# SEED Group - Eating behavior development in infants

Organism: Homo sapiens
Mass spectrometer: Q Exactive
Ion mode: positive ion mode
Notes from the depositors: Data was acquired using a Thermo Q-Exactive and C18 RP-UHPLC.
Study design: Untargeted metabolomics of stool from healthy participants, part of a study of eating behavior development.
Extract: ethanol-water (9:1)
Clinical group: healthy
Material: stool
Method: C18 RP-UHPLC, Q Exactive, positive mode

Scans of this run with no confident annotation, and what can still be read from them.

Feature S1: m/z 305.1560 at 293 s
305.1565 (100, precursor), 227.1645 (4), 169.1222 (2, C10H17O2+ loss of C2H9NaO5), 168.1465 (5), 167.1432 (23, C11H19O+ loss of CH7NaO6), 150.1360 (2), 149.1326 (11, C11H17+ loss of CH9NaO7), 125.0961 (4, C8H13O+ loss of C4H13NaO6), 123.1168 (2, C9H15+ loss of C3H11NaO7), 123.0804 (3, C8H11O+ loss of C4H15NaO6), 121.1013 (2, C9H13+ loss of C3H13NaO7), 109.1012 (6, C8H13+ loss of C4H13NaO7), 107.0855 (4, C8H11+ loss of C4H15NaO7), 95.0856 (3, C7H11+), 93.0698 (3, C7H9+), 85.0650 (2, C5H9O+), 81.0700 (4, C6H9+), 67.0546 (3, C5H7+)
Annotation: Tentatively Hexaethylene glycol, OCCOCCOCCOCCOCCOCCO (C12H26O7, [M+Na]+). This ion alone may not settle the call. Confidence 0.64.

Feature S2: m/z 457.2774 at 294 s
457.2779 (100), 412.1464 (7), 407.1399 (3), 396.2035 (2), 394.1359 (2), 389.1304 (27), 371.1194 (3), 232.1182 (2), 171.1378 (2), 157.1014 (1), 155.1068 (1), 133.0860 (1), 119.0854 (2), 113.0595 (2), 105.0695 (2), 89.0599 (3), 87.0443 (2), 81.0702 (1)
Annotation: By mass alone: 171.1378 C10H19O2+, 157.1014 C12H13+, 155.1068 C9H15O2+, 119.0854 C9H11+, 113.0595 C6H9O2+, 105.0695 C8H9+, 89.0599 C4H9O2+, 87.0443 C4H7O2+, 81.0702 C6H9+.

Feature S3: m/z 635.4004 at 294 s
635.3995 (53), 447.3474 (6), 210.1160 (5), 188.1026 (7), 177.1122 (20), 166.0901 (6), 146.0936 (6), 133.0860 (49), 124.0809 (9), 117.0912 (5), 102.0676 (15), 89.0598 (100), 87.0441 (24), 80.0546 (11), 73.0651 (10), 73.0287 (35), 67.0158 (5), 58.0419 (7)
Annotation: By mass alone: 89.0598 C4H9O2+, 87.0441 C4H7O2+, 73.0651 C4H9O+, 73.0287 C3H5O2+. Possible markers: 89.0598 (polyethylene glycol unit).

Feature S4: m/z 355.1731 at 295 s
355.1725 (100, precursor), 295.1510 (18, C14H24NaO5+ loss of C2H4O2), 239.0895 (5, C10H16NaO5+ loss of C6H12O2), 235.1320 (4, C14H19O3+ loss of C2H9NaO4), 217.1072 (10, C10H17O5+ loss of C6H11NaO2), 179.0675 (5, C8H12NaO3+ loss of C8H16O4), 175.0961 (3, C8H15O4+ loss of C8H13NaO3), 171.1380 (12, C10H19O2+ loss of C6H9NaO5), 157.0858 (8, C8H13O3+ loss of C8H15NaO4), 133.0856 (3), 97.0649 (21, C6H9O+), 89.0597 (9, C4H9O2+), 81.0702 (3, C6H9+), 79.0544 (16, C6H7+), 73.0286 (6, C3H5O2+), 69.0701 (5, C5H9+), 67.0545 (3, C5H7+), 57.0704 (3, C4H9+)
Annotation: Likely formula C16H28O7 ([M+Na]+, ion C16H28NaO7+). Confidence 0.80.

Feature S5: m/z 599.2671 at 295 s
599.2645 (21, precursor), 539.2460 (11, C25H40NaO11+ loss of C2H4O2), 447.3484 (10), 188.1034 (8), 177.1124 (18, C8H17O4+), 133.0859 (51), 124.0808 (11), 119.0855 (8, C9H11+), 105.0700 (8, C8H9+), 102.0676 (19), 93.0699 (10, C7H9+), 89.0598 (100, C4H9O2+), 87.0442 (29, C4H7O2+), 83.0492 (11, C5H7O+), 81.0700 (11, C6H9+), 80.0545 (17), 73.0651 (10, C4H9O+), 73.0287 (41, C3H5O2+)
Annotation: Likely formula C27H44O13 ([M+Na]+, ion C27H44NaO13+). This ion alone may not settle the call. Confidence 0.71.

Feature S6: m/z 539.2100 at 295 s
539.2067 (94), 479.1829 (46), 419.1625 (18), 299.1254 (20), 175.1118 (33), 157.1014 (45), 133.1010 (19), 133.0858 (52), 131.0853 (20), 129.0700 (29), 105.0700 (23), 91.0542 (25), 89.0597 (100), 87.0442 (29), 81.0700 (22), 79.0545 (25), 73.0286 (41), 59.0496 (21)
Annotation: By mass alone: 157.1014 C12H13+, 131.0853 C10H11+, 129.0700 C10H9+, 105.0700 C8H9+, 91.0542 C7H7+, 89.0597 C4H9O2+, 87.0442 C4H7O2+, 81.0700 C6H9+, 79.0545 C6H7+, 73.0286 C3H5O2+, 59.0496 C3H7O+. Possible markers: 91.0542 (benzyl or tropylium), 89.0597 (polyethylene glycol unit).

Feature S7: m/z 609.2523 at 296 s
609.2520 (34, precursor), 549.2304 (21, C26H38NaO11+ loss of C2H4O2), 489.2091 (16, C24H34NaO9+ loss of C4H8O4), 227.1434 (21, C16H19O+), 177.1123 (17, C8H17O4+), 169.1012 (14, C13H13+), 143.0856 (36, C11H11+), 133.0860 (48), 129.0699 (12, C10H9+), 124.0807 (11), 117.0699 (12, C9H9+), 105.0699 (15, C8H9+), 102.0676 (17), 91.0542 (10, C7H7+), 89.0597 (100, C4H9O2+), 87.0441 (25, C4H7O2+), 80.0546 (17), 73.0286 (38, C3H5O2+)
Annotation: Likely formula C28H42O13 ([M+Na]+, ion C28H42NaO13+). Confidence 0.78.

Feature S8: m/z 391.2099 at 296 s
391.2092 (100, precursor), 241.1800 (25, C14H25O3+ loss of C6H7NaO3), 211.1329 (30, C12H19O3+ loss of C8H13NaO3), 195.1379 (12, C12H19O2+ loss of C8H13NaO4), 193.1223 (16, C12H17O2+ loss of C8H15NaO4), 177.1274 (14, C12H17O+), 175.1118 (16, C12H15O+), 151.1118 (55, C10H15O+), 149.0234 (68, C8H5O3+), 135.1169 (19, C10H15+), 133.1012 (55), 105.0700 (23, C8H9+), 95.0855 (20, C7H11+), 93.0699 (20, C7H9+), 91.0543 (20, C7H7+), 83.0493 (14, C5H7O+), 81.0700 (11, C6H9+), 71.0857 (11, C5H11+)
Annotation: Best ion formula, uncertain: C20H32NaO6+. A better scan would help confirm this. Confidence 0.83.

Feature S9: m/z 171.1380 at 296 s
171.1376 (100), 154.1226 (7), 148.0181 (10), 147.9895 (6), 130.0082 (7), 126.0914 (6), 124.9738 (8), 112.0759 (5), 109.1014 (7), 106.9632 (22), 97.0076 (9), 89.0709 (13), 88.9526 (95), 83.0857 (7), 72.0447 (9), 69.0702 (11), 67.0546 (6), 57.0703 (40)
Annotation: Composition C10H19O2+; not identified further.

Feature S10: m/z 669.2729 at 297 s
669.2722 (32, precursor), 609.2529 (22), 549.2300 (15, C26H38NaO11+ loss of C4H8O4), 227.1432 (44, C16H19O+), 177.1122 (18, C8H17O4+), 169.1012 (75, C13H13+), 143.0857 (20, C11H11+), 141.0698 (23, C11H9+), 133.0859 (51), 129.0697 (17, C10H9+), 105.0699 (16, C8H9+), 102.0676 (14), 95.0491 (38, C6H7O+), 91.0542 (17, C7H7+), 89.0597 (100, C4H9O2+), 87.0441 (27, C4H7O2+), 73.0287 (36, C3H5O2+), 67.0546 (16, C5H7+)
Annotation: Best ion formula, uncertain: C30H46NaO15+. This ion alone may not settle the call. Confidence 0.56.

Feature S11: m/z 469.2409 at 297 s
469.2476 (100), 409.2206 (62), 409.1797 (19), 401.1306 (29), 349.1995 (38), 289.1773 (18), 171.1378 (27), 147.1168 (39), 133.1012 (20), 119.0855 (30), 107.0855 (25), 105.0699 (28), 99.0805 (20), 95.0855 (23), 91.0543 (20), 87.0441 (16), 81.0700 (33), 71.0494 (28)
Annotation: Neutral losses: C2H4O2 to 409.2206, C6H12O6 to 289.1773. By mass alone: 171.1378 C10H19O2+, 147.1168 C11H15+, 119.0855 C9H11+, 107.0855 C8H11+, 105.0699 C8H9+, 99.0805 C6H11O+, 95.0855 C7H11+, 91.0543 C7H7+, 87.0441 C4H7O2+, 81.0700 C6H9+, 71.0494 C4H7O+. Possible markers: 91.0543 (benzyl or tropylium). Ranked ion formulas (unconfirmed): C22H38NaO9+ (score 0.18, explains 90%).

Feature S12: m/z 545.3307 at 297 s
545.3299 (100, precursor), 447.3498 (2), 331.1738 (2), 245.1532 (2, C16H21O2+), 232.1157 (2), 177.1124 (3, C8H17O4+), 171.1378 (3, C10H19O2+), 145.1010 (1, C11H13+), 133.0860 (7), 103.0387 (1, C4H7O3+), 102.0676 (2), 89.0597 (16, C4H9O2+), 87.0441 (4, C4H7O2+), 81.0701 (1, C6H9+), 80.0546 (2), 73.0651 (1, C4H9O+), 73.0286 (5, C3H5O2+), 67.0546 (1, C5H7+)
Annotation: Best ion formula, uncertain: C26H50NaO10+. The call may need more than this one scan. Confidence 0.55.
Structure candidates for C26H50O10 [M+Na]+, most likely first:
CCCCCCCCCCCC(=O)OCCOCCOCCOCCOCCOCCOCC(=O)O: 29%
not listed: 71%

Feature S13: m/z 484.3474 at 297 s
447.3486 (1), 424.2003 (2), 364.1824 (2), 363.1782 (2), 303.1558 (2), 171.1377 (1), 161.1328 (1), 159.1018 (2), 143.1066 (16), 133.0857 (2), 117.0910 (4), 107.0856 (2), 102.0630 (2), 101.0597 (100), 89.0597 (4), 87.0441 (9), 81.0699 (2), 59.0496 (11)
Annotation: Ranked ion formulas (unconfirmed): C23H50NO9+ (score 0.60, explains 79%). The first would be C23H46O9 as [M+NH4]+. Assuming C23H50NO9+: fragment formulas: 143.1066 C8H15O2+, 101.0597 C5H9O2+, 87.0441 C4H7O2+, 59.0496 C3H7O+.

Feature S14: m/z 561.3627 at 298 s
561.3635 (100, precursor), 447.3487 (2), 203.2200 (2), 202.2166 (12), 188.1037 (1), 177.1119 (6, C8H17O4+), 171.1381 (3, C10H19O2+), 133.0860 (14), 124.0805 (3), 102.0675 (5), 95.0858 (2, C7H11+), 89.0597 (28, C4H9O2+), 87.0442 (7, C4H7O2+), 81.0702 (2, C6H9+), 80.0546 (5), 73.0650 (3, C4H9O+), 73.0287 (11, C3H5O2+), 58.0419 (2)
Annotation: Likely formula C27H54O10 ([M+Na]+, ion C27H54NaO10+). Class: Organooxygen compounds. This ion alone may not settle the call. Confidence 0.81.

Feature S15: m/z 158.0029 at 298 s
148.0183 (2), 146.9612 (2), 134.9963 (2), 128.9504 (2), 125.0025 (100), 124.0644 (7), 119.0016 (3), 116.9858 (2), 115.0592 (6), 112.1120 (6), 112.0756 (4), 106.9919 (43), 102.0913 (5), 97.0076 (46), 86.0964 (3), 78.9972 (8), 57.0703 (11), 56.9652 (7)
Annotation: No confident match or formula.

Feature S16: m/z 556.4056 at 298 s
447.3470 (8), 233.1749 (4, C12H25O4+), 225.1851 (15, C14H25O2+), 177.1123 (5, C8H17O4+), 175.1329 (13, C9H19O3+), 171.1379 (10, C10H19O2+), 169.1219 (5, C10H17O2+), 133.0860 (17), 117.0910 (37, C6H13O2+), 115.0754 (66, C6H11O2+), 102.0675 (4), 97.0648 (15, C6H9O+), 89.0597 (34, C4H9O2+), 87.0441 (12, C4H7O2+), 81.0700 (5, C6H9+), 73.0287 (10, C3H5O2+), 59.0496 (100, C3H7O+), 57.0340 (12, C3H5O+)
Annotation: Likely formula C27H54O10 ([M+NH4]+, ion C27H58NO10+). Class: Organooxygen compounds. Confidence 0.90.
Structure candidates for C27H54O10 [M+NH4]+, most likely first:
CC(O)COC(C)COC(C)COC(C)COC(C)COC(C)COC(C)COC(C)COCC1CO1 (in silico): 11%
CC(CO)OCC(C)OCC(C)OCC(C)OCC(C)OCC(C)OCC(C)OCC(C)OCC1CO1 (in silico): 3%
not listed: 86%

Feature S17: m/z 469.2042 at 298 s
469.2032 (92, precursor), 409.2220 (21), 409.1826 (69, C19H30NaO8+ loss of C2H4O2), 401.1299 (17), 349.1992 (24, C18H30NaO5+ loss of C3H4O5), 349.1616 (40, C17H26NaO6+ loss of C4H8O4), 289.1401 (18, C15H22NaO4+ loss of C6H12O6), 171.1379 (24, C10H19O2+), 147.1168 (100, C11H15+), 119.0855 (50, C9H11+), 105.0699 (55, C8H9+), 93.0699 (17, C7H9+), 91.0542 (36, C7H7+), 85.0649 (12, C5H9O+), 81.0700 (22, C6H9+), 79.0543 (14, C6H7+), 71.0494 (19, C4H7O+), 67.0545 (15, C5H7+)
Annotation: Likely formula C21H34O10 ([M+Na]+, ion C21H34NaO10+). Class: Carboxylic acids and derivatives. Confidence 0.89.

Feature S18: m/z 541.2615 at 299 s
541.2638 (21, precursor), 481.2477 (10), 421.2233 (8, C23H33O7+ loss of C4H8O4), 242.1831 (21), 241.1798 (100, C14H25O3+), 225.1851 (12, C14H25O2+), 159.1169 (13, C12H15+), 133.0860 (21), 131.0855 (9, C10H11+), 95.0856 (10, C7H11+), 93.0700 (7, C7H9+), 89.0597 (36, C4H9O2+), 87.0442 (10, C4H7O2+), 85.0649 (13, C5H9O+), 81.0701 (10, C6H9+), 79.0545 (8, C6H7+), 73.0286 (10, C3H5O2+), 59.0496 (13, C3H7O+)
Annotation: Best ion formula, uncertain: C27H41O11+. A better scan would help confirm this. Confidence 0.69.

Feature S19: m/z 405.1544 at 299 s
395.1399 (12), 386.2253 (7), 378.1341 (10), 377.1307 (100), 359.1206 (25), 341.1151 (6), 308.1913 (5), 307.1873 (82, C16H28NaO4+ loss of H2O4S), 255.2330 (5), 241.1799 (17, C14H25O3+ loss of C2H5NaO5S), 225.1828 (38, C12H26NaO2+ loss of C4H4O6S), 189.1639 (5, C14H21+), 165.0162 (16), 147.1167 (5, C11H15+), 95.0858 (7, C7H11+), 93.0700 (5, C7H9+), 89.0597 (5, C4H9O2+), 81.0701 (7, C6H9+)
Annotation: Likely formula C16H30O8S ([M+Na]+, ion C16H30NaO8S+). Class: Fatty Acyls. Confidence 0.93.
Structure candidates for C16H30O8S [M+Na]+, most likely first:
4-(2-decoxyethoxy)-4-oxo-3-sulfobutanoic acid, CCCCCCCCCCOCCOC(=O)C(CC(=O)O)S(=O)(=O)O: 16%
CCCCCCCCCCOCCOC(=O)CC(C(=O)O)S(=O)(=O)O (in silico): 7%
not listed: 77%

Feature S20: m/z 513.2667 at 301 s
513.2663 (100, precursor), 403.1471 (6), 225.1852 (10, C14H25O2+), 172.1406 (4), 171.1380 (29, C10H19O2+), 170.1257 (3), 169.1223 (17, C10H17O2+), 143.1064 (4, C8H15O2+), 133.0859 (8), 117.0908 (5, C6H13O2+), 101.0596 (3, C5H9O2+), 99.0440 (3, C5H7O2+), 95.0855 (4, C7H11+), 89.0597 (18), 87.0441 (13, C4H7O2+), 81.0699 (7, C6H9+), 73.0287 (7, C3H5O2+), 59.0496 (7, C3H7O+)
Annotation: Best ion formula, uncertain: C25H38N4NaO6+. The call may need more than this one scan. Confidence 0.67.

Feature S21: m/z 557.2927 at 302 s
557.2937 (80, precursor), 225.1851 (25, C14H25O2+), 177.1122 (19, C8H17O4+), 171.1380 (40, C10H19O2+), 169.1225 (18, C10H17O2+), 133.0860 (52), 117.0907 (14, C6H13O2+), 115.0753 (49, C6H11O2+), 102.0675 (13), 97.0648 (15, C6H9O+), 95.0853 (10, C7H11+), 89.0598 (100, C4H9O2+), 87.0441 (35, C4H7O2+), 81.0699 (11, C6H9+), 80.0546 (15), 73.0286 (37, C3H5O2+), 59.0496 (43, C3H7O+), 57.0339 (11, C3H5O+)
Annotation: Best ion formula, uncertain: C26H46NaO11+. This ion alone may not settle the call. Confidence 0.71.

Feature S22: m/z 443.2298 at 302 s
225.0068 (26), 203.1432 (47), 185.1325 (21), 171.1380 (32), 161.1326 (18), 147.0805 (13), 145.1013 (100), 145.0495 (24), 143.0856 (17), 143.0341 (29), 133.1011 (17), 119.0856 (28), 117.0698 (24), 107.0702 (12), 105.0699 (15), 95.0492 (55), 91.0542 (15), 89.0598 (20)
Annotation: By mass alone: 171.1380 C10H19O2+, 161.1326 C12H17+, 145.1013 C11H13+, 145.0495 C6H9O4+, 143.0856 C11H11+, 143.0341 C6H7O4+, 119.0856 C9H11+, 117.0698 C9H9+, 107.0702 C4H11O3+, 105.0699 C8H9+, 95.0492 C6H7O+, 91.0542 C7H7+, 89.0598 C4H9O2+. Possible markers: 91.0542 (benzyl or tropylium), 89.0598 (polyethylene glycol unit).

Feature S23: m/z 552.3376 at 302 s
433.2165 (6), 215.1281 (47, C11H19O4+), 188.1033 (8), 177.1118 (18, C8H17O4+), 166.0898 (6), 144.0769 (6), 133.0860 (50), 119.0854 (7, C9H11+), 102.0673 (10), 95.0856 (8, C7H11+), 93.0699 (7, C7H9+), 89.0597 (100, C4H9O2+), 87.0442 (26, C4H7O2+), 81.0701 (8, C6H9+), 80.0545 (12), 73.0651 (8, C4H9O+), 73.0287 (33, C3H5O2+), 67.0546 (9, C5H7+)
Annotation: Likely formula C26H46O11 ([M+NH4]+, ion C26H50NO11+). Confidence 0.76.

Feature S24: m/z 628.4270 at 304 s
447.3466 (1), 242.1832 (6), 241.1798 (100, C14H25O3+), 177.1121 (3), 161.1323 (2), 151.1479 (1), 133.0859 (12), 115.0752 (1), 109.1012 (2), 102.0675 (1), 95.0855 (3), 89.0597 (23, C4H9O2+), 87.0441 (4), 81.0700 (2), 80.0546 (1), 73.0651 (1), 73.0287 (3), 71.0494 (5, C4H7O+)
Annotation: Likely formula C30H58O12 ([M+NH4]+, ion C30H62NO12+). Confidence 0.85.

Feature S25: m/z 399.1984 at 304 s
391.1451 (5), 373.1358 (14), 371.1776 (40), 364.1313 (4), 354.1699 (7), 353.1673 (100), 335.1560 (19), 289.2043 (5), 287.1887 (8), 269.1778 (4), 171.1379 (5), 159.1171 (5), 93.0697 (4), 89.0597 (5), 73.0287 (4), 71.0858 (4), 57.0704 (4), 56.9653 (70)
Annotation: By mass alone: 171.1379 C10H19O2+, 89.0597 C4H9O2+.
